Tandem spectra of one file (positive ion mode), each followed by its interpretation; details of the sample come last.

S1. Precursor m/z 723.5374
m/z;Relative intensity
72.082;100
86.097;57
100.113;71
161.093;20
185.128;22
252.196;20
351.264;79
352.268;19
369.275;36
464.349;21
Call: Small ions: 161.093 C6H13N2O3+, 100.113 C6H14N+, 86.097 C5H12N+, 72.082 C4H10N+. Often a marker: 86.097 (leucine or isoleucine immonium); isomers are possible. RT = 13.0 min

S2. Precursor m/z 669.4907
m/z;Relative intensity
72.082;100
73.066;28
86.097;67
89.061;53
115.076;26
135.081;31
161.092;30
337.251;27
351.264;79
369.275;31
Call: Best ion formula, uncertain: C34H65N6O7+. RT = 13.1 min.
Chance of each structure for C34H61N5O7 [M+NH4]+: emericellamide B, CCCCCCC(C)CC(C)C1OC(=O)C(C)NC(=O)C(C)NC(=O)C(CC(C)C)NC(=O)C(C(C)C)NC(=O)CNC(=O)C1C 15% | none of these 85%
Peaks: 369.275 C20H37N2O4+ | 351.264 C20H35N2O3+ | 161.092 C6H13N2O3+ | 115.076 C6H11O2+ | 86.097 C5H12N+ | 73.066 C4H9O+ | 72.082 C4H10N+

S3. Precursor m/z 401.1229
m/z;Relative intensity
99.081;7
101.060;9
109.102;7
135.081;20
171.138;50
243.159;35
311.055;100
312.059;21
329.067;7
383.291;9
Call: Best ion formula, uncertain: C21H21O8+. RT = 13.1 min.
Peaks: 329.067 C17H13O7+ (loss of C4H8O) | 311.055 C17H11O6+ (loss of C4H10O2) | 109.102 C8H13+ | 101.060 C5H9O2+ | 99.081 C6H11O+

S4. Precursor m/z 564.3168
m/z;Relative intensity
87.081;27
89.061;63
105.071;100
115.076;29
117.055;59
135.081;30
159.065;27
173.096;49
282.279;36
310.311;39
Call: Formula candidates: C30H46NO9+ (90% of fragment height). Under C30H46NO9+: main product ions: 310.311 C20H40NO+, 282.279 C18H36NO+, 173.096 C12H13O+, 159.065 C7H11O4+, 117.055 C5H9O3+, 115.076 C6H11O2+, 105.071 C8H9+, 89.061 C4H9O2+, 87.081 C5H11O+. RT = 13.1 min

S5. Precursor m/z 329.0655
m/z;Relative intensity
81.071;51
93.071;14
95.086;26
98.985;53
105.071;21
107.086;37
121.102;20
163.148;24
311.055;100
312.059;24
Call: Ion C17H13O7+, likely [M+H]+ of C17H12O7; structure open. RT = 13.1 min

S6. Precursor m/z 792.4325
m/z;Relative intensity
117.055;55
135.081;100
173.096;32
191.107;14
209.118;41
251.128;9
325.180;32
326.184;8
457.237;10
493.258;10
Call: Small ions: 117.055 C5H9O3+. RT = 13.2 min

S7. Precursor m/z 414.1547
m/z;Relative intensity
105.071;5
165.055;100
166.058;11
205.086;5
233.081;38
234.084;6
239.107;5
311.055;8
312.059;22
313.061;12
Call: [M+NH4]+ of C22H20O7; a weak lead is CC=CC1=CC2=CC(=O)C(C)(OC(=O)c3c(C)cc(O)cc3OC)C(=O)C2=CO1 or something close to it. RT = 13.2 min.
Peaks: 311.055 C17H11O6+ | 239.107 C16H15O2+ | 233.081 C13H13O4+ | 205.086 C12H13O3+ | 165.055 C9H9O3+ | 105.071 C8H9+

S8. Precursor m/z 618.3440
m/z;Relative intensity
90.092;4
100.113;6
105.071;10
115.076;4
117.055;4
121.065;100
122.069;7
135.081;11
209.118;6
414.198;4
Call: Best ion formula, uncertain: C38H44N5O3+. RT = 13.2 min.
Peaks: 209.118 C12H17O3+ | 105.071 C8H9+ | 100.113 C6H14N+ | 90.092 C4H12NO+

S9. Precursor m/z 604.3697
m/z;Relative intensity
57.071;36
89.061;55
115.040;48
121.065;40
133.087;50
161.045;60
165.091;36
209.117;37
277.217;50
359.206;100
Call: Best ion formula, uncertain: C30H54NO11+. RT = 13.2 min.
Peaks: 359.206 C18H31O7+ | 277.217 C18H29O2+ | 209.117 C12H17O3+ | 165.091 C10H13O2+ | 161.045 C6H9O5+ | 133.087 C6H13O3+ | 115.040 C5H7O3+ | 89.061 C4H9O2+

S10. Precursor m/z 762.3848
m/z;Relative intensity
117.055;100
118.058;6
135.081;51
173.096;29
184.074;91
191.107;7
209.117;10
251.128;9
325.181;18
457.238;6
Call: Small ions: 117.055 C5H9O3+. RT = 13.2 min

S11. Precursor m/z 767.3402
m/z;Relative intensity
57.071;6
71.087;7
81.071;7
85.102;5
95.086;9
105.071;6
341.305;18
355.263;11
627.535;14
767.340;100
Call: Small ions: 105.071 C8H9+, 95.086 C7H11+, 85.102 C6H13+, 81.071 C6H9+, 71.087 C5H11+. RT = 13.2 min

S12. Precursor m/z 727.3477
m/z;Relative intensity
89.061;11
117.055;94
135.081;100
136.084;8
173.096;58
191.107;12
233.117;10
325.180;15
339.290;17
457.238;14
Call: Small ions: 117.055 C5H9O3+, 89.061 C4H9O2+. RT = 13.2 min

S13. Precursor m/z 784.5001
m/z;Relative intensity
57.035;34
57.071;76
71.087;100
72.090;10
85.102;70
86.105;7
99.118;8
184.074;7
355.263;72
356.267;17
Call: Small ions: 99.118 C7H15+, 85.102 C6H13+, 71.087 C5H11+. RT = 13.3 min

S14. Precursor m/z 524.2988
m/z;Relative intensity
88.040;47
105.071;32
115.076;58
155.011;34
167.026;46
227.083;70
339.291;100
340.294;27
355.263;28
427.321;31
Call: A weak lead: LPS 18:1, C24H46NO9P, [M+H]+. RT = 13.3 min.
Peaks: 355.263 C17H40O5P+ | 339.291 C21H39O3+ | 227.083 C11H16O3P+ | 155.011 C3H8O5P+ | 115.076 C6H11O2+ | 105.071 C8H9+ | 88.040 C3H6NO2+

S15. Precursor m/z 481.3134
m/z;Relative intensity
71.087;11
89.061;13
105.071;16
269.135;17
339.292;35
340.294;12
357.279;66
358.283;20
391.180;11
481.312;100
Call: Small ions: 105.071 C8H9+, 89.061 C4H9O2+, 71.087 C5H11+. Often a marker: 89.061 (polyethylene glycol unit); isomers are possible. RT = 13.3 min

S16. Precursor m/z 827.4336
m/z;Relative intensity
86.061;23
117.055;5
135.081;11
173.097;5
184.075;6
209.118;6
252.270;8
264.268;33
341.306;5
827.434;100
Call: Small ions: 117.055 C5H9O3+, 86.061 C4H8NO+. RT = 13.3 min

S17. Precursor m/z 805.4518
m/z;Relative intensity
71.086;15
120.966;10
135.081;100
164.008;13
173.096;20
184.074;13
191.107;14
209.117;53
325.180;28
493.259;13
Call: Small ions: 71.086 C5H11+. RT = 13.3 min

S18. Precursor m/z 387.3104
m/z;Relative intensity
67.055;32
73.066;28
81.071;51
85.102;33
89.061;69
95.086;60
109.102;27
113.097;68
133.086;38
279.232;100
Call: Small ions: 133.086 C6H13O3+, 113.097 C7H13O+, 109.102 C8H13+, 95.086 C7H11+, 89.061 C4H9O2+, 85.102 C6H13+, 81.071 C6H9+, 73.066 C4H9O+, 67.055 C5H7+. Often a marker: 133.086 (polyethylene glycol unit), 89.061 (polyethylene glycol unit); isomers are possible. RT = 13.3 min

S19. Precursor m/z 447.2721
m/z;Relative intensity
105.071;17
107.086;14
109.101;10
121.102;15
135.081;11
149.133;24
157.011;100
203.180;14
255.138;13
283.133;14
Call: Small ions: 149.133 C11H17+, 121.102 C9H13+, 109.101 C8H13+, 107.086 C8H11+, 105.071 C8H9+. RT = 13.3 min

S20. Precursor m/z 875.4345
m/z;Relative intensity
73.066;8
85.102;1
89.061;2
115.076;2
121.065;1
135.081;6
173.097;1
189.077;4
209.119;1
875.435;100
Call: Small ions: 115.076 C6H11O2+, 89.061 C4H9O2+, 85.102 C6H13+, 73.066 C4H9O+. Often a marker: 89.061 (polyethylene glycol unit); isomers are possible. RT = 13.4 min

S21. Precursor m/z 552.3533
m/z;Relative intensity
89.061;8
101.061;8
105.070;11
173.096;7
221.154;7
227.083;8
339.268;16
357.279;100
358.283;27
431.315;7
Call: Best ion formula, uncertain: C30H50NO8+. RT = 13.4 min.
Peaks: 357.279 C24H37O2+ | 339.268 C24H35O+ | 221.154 C14H21O2+ | 173.096 C12H13O+ | 105.070 C8H9+ | 101.061 C5H9O2+

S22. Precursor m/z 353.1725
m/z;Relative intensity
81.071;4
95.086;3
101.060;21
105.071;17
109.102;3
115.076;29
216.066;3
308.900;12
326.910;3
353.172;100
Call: Best ion formula, uncertain: C20H26NaO4+. RT = 13.5 min.
Peaks: 353.172 C20H26NaO4+ (precursor) | 115.076 C6H11O2+ | 109.102 C8H13+ | 105.071 C8H9+ | 101.060 C5H9O2+ | 95.086 C7H11+ | 81.071 C6H9+

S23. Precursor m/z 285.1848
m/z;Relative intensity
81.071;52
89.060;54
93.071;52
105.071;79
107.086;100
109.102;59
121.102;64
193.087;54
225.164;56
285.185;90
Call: Mass differences fit C2H4O2 to 225.164. Small ions: 121.102 C9H13+, 109.102 C8H13+, 107.086 C8H11+, 105.071 C8H9+, 93.071 C7H9+, 89.060 C4H9O2+, 81.071 C6H9+. Often a marker: 89.060 (polyethylene glycol unit); isomers are possible. RT = 13.5 min

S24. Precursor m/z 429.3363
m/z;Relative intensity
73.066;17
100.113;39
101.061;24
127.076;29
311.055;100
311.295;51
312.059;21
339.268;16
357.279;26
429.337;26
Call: The ion is C28H45O3+. RT = 13.5 min.
Peaks: 429.337 C28H45O3+ (precursor) | 357.279 C24H37O2+ (loss of C4H8O) | 339.268 C24H35O+ (loss of C4H10O2) | 311.295 C20H39O2+ | 127.076 C7H11O2+ | 101.061 C5H9O2+ | 73.066 C4H9O+

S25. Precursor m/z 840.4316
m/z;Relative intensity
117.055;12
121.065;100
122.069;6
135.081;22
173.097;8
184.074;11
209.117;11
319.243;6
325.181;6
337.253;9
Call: Small ions: 117.055 C5H9O3+. RT = 13.5 min

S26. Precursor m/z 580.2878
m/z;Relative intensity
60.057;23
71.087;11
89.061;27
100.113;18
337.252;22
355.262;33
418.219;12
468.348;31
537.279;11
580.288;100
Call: Small ions: 100.113 C6H14N+, 89.061 C4H9O2+, 71.087 C5H11+. Often a marker: 89.061 (polyethylene glycol unit); isomers are possible. RT = 13.6 min

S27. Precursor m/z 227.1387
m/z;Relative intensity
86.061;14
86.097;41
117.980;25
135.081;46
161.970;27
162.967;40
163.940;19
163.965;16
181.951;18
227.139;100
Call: Ion C11H19N2O3+, likely [M+H]+ of C11H18N2O3; structure open. RT = 13.6 min

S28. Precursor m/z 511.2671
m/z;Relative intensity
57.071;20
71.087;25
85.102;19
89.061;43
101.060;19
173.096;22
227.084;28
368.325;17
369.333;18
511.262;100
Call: Small ions: 101.060 C5H9O2+, 89.061 C4H9O2+, 85.102 C6H13+, 71.087 C5H11+. Often a marker: 89.061 (polyethylene glycol unit); isomers are possible. RT = 13.6 min

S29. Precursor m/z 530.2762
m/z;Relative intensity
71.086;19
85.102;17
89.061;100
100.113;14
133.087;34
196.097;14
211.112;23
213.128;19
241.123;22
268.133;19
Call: Formula candidates: C26H44NO8S+ (88% of fragment height). Small ions: 133.087 C6H13O3+, 100.113 C6H14N+, 89.061 C4H9O2+, 85.102 C6H13+, 71.086 C5H11+. Often a marker: 133.087 (polyethylene glycol unit), 89.061 (polyethylene glycol unit); isomers are possible. RT = 13.7 min

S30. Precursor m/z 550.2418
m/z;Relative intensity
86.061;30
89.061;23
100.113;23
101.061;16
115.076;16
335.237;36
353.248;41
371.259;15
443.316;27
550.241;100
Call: Ion C29H37NNaO8+, likely [M+Na]+ of C29H37NO8; structure open. Another ion of the same compound would help confirm this. RT = 13.7 min.
Peaks: 550.241 C29H37NNaO8+ (precursor) | 371.259 C24H35O3+ | 353.248 C24H33O2+ | 115.076 C6H11O2+ | 101.061 C5H9O2+ | 100.113 C6H14N+ | 86.061 C4H8NO+

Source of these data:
Species: Fusarium fujikuroi
Mass spectrometer: Q Exactive
Medium: low-nitrogen ICI medium (6 mM NH4NO3)
Material: culture extract
Treatment: conditioned medium of R. solanacearum GMI1000 (ralsolamycin producer)
Study: Fusarium
Keywords: Co-Culture 10% ICI 100% ICI
Accession: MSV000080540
